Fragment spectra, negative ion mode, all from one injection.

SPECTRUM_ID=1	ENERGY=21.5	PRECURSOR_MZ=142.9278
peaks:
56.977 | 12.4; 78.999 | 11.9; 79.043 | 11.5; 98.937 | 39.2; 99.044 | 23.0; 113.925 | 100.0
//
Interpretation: Likely inorganic or metal-containing ion. Estimated probability 0.80. Elutes at 24.0 min.

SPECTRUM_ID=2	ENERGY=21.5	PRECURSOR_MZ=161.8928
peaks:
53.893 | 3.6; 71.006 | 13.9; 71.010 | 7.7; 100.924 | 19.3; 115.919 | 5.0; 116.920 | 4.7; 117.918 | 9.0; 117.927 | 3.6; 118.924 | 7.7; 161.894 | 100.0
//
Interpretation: Likely inorganic or metal-containing ion. Estimated probability 0.80. The spectrum may be mixed. Elutes at 24.0 min.

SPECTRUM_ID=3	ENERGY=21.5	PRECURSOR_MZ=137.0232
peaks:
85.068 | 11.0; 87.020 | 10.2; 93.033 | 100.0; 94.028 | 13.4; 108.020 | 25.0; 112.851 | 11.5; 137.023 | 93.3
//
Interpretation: Likely inorganic or metal-containing ion. A better scan would help confirm this. Estimated probability 0.78. The spectrum may be mixed. Elutes at 24.0 min.

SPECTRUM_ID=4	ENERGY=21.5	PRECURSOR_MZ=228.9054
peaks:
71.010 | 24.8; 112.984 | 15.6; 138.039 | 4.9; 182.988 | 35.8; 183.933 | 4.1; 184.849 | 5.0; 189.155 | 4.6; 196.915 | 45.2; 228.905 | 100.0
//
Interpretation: Likely inorganic or metal-containing ion. Estimated probability 0.80. The spectrum may be mixed. Elutes at 24.0 min.

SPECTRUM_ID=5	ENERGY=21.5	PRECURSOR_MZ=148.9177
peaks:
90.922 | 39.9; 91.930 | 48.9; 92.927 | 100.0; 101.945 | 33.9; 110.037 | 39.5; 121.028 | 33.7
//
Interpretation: Likely inorganic or metal-containing ion. A better scan would help confirm this. Estimated probability 0.78. Elutes at 24.0 min.

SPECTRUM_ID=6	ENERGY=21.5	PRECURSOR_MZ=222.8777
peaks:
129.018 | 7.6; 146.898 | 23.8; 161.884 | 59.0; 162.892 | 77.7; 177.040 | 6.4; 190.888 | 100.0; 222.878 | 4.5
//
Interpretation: Likely inorganic or metal-containing ion. Estimated probability 0.80. Elutes at 24.0 min.

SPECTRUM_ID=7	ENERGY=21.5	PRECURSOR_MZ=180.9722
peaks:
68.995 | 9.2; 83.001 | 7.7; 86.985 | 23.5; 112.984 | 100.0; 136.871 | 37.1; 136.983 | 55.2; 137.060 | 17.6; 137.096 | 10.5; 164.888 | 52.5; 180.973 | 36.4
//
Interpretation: Likely inorganic or metal-containing ion. Estimated probability 0.80. The spectrum may be mixed. Elutes at 24.0 min.

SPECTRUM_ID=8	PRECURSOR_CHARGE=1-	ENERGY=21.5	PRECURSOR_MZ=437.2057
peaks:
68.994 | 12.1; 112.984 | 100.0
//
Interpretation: Best ion formula, uncertain: C23H30N2NaO5-. Another ion of the same compound would help confirm this. Elutes at 24.0 min.

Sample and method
Organism: Solanum lycopersicum
Acquired on: Thermo Q Exactive Plus Orbitrap
Preparation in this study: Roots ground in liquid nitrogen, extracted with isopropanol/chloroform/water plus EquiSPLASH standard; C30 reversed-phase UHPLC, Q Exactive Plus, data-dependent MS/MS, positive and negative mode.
Strain: Moneymaker
Treatment: hypoxia (48 h waterlogging)
Material: roots
Extract: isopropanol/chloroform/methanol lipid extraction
Method: C30 reversed phase, negative mode
Dataset: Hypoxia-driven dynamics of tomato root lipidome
